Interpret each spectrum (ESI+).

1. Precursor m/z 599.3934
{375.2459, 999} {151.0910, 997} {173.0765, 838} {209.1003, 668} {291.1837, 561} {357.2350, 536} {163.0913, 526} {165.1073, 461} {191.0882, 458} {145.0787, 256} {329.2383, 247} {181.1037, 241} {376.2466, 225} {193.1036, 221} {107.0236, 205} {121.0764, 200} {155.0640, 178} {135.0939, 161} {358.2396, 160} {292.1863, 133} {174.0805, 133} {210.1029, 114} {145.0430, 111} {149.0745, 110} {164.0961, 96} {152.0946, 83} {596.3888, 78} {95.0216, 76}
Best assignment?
Low-mass fragments fit 121.0764 C7H9N2+. No confident formula. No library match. Observed at 5.4 min.

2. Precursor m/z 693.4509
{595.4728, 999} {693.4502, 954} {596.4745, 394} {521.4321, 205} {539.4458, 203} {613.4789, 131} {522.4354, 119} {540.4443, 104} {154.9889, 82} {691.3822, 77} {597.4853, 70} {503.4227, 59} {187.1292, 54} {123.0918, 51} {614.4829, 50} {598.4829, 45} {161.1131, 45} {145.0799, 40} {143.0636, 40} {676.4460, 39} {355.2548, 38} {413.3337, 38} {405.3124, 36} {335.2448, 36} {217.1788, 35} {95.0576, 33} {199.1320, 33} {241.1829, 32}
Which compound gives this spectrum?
Likely formula C39H65O8P ([M+H]+, ion C39H66O8P+). This scan alone may not settle the call. Observed at 6.0 min.
Fragment ions: 154.9889 C6H4O3P+; 595.4728 C39H63O4+ (loss of H3PO4); 597.4853 C39H65O4+ (loss of HO4P); 693.4502 C39H66O8P+ (precursor)

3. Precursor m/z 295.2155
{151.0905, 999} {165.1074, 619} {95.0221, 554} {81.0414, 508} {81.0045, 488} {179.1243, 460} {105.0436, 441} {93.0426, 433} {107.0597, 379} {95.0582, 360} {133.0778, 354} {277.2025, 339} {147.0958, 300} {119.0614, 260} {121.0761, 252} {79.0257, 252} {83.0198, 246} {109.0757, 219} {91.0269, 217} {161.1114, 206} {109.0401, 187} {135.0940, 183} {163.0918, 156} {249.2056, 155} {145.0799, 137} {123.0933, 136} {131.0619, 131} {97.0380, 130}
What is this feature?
Low-mass fragments fit 121.0761 C7H9N2+, 109.0757 C6H9N2+, 107.0597 C6H7N2+. No confident formula. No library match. Observed at 5.2 min.

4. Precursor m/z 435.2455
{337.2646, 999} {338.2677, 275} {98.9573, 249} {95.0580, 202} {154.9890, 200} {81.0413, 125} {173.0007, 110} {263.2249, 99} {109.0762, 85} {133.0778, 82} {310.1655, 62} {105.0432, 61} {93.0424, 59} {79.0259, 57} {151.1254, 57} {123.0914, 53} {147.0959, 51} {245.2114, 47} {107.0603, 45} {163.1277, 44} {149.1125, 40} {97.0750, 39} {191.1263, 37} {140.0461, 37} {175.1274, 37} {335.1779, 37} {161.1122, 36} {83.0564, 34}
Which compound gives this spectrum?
Low-mass fragments fit 123.0914 C7H11N2+, 109.0762 C6H9N2+. No confident formula. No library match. Observed at 5.0 min.

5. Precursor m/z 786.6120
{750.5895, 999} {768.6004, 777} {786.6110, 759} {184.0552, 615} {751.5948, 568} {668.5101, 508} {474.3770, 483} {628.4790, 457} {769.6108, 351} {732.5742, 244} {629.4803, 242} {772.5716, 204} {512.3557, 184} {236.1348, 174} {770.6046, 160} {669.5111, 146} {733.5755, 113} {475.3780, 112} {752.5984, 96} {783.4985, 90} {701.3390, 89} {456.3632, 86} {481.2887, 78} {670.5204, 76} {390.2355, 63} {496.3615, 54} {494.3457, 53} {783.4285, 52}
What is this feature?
Precursor loses H2O to 768.6004, 2 H2O to 750.5895. No confident formula. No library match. Observed at 5.9 min.

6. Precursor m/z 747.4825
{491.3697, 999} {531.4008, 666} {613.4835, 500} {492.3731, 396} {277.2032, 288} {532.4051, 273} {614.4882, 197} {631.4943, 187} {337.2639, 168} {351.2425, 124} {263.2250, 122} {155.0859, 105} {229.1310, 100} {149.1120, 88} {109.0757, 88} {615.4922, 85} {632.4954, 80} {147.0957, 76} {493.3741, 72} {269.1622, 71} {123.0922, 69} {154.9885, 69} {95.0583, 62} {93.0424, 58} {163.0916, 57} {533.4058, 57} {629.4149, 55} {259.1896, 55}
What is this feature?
Low-mass fragments fit 155.0859 C12H11+, 123.0922 C7H11N2+, 109.0757 C6H9N2+. No confident formula. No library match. Observed at 5.8 min.

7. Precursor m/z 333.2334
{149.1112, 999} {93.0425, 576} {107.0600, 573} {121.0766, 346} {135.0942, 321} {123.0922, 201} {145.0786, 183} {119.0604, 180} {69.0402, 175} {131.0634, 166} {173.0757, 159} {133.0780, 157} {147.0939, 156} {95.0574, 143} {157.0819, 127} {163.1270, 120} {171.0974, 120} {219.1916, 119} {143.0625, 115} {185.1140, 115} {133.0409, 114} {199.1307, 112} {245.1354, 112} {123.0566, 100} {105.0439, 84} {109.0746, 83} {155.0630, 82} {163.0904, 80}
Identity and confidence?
Low-mass fragments fit 123.0922 C7H11N2+, 119.0604 C7H7N2+, 107.0600 C6H7N2+, 105.0439 C6H5N2+. No confident formula. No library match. Observed at 5.7 min.

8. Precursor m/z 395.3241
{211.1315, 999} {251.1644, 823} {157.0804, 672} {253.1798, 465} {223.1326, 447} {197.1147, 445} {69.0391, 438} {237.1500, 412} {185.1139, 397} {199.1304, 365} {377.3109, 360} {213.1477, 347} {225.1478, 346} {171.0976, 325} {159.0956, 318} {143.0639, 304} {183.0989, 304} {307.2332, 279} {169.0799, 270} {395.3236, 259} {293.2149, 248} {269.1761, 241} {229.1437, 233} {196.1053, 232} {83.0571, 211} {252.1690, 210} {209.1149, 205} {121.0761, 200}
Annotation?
Low-mass fragments fit 121.0761 C7H9N2+. No confident formula. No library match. Observed at 5.9 min.

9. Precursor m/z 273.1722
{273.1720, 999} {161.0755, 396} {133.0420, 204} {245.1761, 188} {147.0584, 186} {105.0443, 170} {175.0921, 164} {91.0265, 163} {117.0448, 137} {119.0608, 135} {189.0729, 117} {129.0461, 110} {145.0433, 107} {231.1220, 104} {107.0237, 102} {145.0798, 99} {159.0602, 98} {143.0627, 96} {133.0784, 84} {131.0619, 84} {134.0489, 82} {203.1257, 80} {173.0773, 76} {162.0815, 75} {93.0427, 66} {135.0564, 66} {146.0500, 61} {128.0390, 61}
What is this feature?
Precursor loses CO to 245.1761. Low-mass fragments fit 119.0608 C7H7N2+, 117.0448 C7H5N2+, 105.0443 C6H5N2+. No confident formula. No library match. Observed at 5.1 min.

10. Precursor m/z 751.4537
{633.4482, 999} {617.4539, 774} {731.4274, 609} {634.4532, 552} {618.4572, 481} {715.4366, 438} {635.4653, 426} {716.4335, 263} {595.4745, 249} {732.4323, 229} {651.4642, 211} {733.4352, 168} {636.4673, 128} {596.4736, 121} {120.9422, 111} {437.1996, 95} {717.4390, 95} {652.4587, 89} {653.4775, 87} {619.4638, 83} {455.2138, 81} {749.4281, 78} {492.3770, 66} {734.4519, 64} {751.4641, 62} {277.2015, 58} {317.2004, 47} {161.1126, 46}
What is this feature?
Tentative composition C39H69NaO10P+. Another ion of the same compound would help confirm this. Observed at 6.0 min.

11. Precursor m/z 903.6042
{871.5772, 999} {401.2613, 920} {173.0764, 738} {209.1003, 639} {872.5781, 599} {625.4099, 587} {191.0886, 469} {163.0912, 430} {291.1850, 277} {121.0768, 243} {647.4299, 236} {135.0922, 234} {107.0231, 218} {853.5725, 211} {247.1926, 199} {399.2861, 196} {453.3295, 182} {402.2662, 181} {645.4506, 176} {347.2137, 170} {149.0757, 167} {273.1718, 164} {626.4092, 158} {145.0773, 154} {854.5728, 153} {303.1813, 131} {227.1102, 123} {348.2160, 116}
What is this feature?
Precursor loses CH4O to 871.5772. Low-mass fragments fit 107.0231 C5H3N2O+. No confident formula. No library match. Observed at 6.0 min.

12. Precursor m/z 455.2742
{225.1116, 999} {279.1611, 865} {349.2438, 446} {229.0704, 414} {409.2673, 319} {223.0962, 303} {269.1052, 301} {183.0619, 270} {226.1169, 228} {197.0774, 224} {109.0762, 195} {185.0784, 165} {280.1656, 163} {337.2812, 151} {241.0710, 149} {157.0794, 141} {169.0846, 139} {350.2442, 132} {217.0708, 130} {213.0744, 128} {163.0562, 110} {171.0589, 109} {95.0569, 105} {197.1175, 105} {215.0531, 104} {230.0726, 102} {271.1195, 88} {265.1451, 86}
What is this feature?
Precursor loses CH2O2 to 409.2673. Low-mass fragments fit 109.0762 C6H9N2+. No confident formula. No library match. Observed at 5.8 min.

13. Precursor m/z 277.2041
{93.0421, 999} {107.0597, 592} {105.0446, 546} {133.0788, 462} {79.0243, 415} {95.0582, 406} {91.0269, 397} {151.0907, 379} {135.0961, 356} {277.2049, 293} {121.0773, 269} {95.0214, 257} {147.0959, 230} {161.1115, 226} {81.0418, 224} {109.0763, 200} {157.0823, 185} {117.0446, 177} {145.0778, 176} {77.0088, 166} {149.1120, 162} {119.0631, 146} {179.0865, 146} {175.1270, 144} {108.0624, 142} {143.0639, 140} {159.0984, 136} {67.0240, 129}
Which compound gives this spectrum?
Low-mass fragments fit 117.0446 C7H5N2+, 109.0763 C6H9N2+, 105.0446 C6H5N2+. No confident formula. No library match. Observed at 5.2 min.

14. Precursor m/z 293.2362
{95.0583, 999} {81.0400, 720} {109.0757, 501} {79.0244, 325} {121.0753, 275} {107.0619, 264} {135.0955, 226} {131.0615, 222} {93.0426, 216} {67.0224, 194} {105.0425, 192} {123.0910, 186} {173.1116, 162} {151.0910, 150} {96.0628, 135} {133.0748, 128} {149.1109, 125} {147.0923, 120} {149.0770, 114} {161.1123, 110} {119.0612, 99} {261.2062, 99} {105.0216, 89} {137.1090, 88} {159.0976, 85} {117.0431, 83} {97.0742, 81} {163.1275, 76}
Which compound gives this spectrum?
No confident formula. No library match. Observed at 5.6 min.

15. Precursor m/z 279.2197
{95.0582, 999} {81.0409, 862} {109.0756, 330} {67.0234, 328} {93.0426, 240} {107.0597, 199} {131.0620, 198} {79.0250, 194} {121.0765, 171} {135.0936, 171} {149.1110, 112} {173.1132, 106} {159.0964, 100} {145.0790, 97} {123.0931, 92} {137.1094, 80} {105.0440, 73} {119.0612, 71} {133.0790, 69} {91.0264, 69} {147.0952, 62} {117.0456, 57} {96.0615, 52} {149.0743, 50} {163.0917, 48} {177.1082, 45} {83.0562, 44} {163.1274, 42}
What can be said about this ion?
Low-mass fragments fit 121.0765 C7H9N2+. No confident formula. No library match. Observed at 5.0 min.

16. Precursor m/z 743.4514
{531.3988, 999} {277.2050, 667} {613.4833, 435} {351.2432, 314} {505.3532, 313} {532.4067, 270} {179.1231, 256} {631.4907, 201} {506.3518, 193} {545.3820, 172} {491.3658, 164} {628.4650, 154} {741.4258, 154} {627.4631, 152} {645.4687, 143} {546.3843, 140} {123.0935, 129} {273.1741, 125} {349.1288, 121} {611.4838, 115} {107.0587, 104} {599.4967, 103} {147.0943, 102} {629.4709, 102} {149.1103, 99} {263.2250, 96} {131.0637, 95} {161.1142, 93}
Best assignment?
No confident formula. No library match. Observed at 5.7 min.

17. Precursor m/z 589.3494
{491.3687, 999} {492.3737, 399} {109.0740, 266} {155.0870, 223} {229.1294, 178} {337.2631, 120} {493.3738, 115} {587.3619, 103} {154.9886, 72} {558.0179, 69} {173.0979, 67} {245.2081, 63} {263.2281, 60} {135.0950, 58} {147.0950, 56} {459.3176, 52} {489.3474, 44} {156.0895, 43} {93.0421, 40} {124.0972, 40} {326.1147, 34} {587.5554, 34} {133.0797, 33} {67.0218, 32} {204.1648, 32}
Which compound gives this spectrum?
Tentative composition C30H54O9P+. Another ion of the same compound would help confirm this. Observed at 5.8 min.

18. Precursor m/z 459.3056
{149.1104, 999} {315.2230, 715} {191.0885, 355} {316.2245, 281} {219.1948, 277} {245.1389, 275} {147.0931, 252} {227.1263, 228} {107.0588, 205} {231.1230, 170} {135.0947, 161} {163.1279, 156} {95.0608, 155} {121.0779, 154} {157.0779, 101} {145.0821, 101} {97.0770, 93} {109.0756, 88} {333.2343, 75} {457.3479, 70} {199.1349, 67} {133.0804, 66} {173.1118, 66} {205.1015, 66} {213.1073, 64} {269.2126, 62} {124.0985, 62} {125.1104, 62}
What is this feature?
Low-mass fragments fit 109.0756 C6H9N2+, 95.0608 C5H7N2+. No confident formula. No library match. Observed at 5.9 min.

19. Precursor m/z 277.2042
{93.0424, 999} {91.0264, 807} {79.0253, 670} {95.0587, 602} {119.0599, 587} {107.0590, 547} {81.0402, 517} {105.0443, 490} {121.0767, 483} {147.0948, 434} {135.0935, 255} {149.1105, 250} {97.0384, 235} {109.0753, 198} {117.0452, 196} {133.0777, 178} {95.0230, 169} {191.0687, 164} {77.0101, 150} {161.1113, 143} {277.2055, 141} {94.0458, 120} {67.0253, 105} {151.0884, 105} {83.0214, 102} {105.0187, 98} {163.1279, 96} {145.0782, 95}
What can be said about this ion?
Low-mass fragments fit 117.0452 C7H5N2+. No confident formula. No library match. Observed at 5.5 min.

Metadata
Source: Clavulina cinerea
Acquired on: impact HD
Run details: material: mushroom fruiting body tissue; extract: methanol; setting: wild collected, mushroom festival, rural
Title: Mount Pisgah Mushrooms 2019 Samples
Tags: Mushrooms, Mount Pisgah
